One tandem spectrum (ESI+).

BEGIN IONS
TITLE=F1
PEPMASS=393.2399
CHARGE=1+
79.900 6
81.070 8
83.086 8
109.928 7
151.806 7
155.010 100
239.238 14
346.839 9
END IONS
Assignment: Peaks explained: 239.238 C16H31O+, 155.010 C3H8O5P+. Best ion formula, uncertain: C19H38O6P+. (p = 0.55). Eluted at 15.4 min.
Structure candidates for C19H37O6P [M+H]+, most likely first: 43% CPA(16:0/0:0), CCCCCCCCCCCCCCCC(=O)OCC1COP(=O)(O)O1; 57% other

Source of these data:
MS platform: Q Exactive
Sample metadata: material: lipid standard mix; run type: standard; method: reverse phase LC, Q Exactive, positive mode
Title: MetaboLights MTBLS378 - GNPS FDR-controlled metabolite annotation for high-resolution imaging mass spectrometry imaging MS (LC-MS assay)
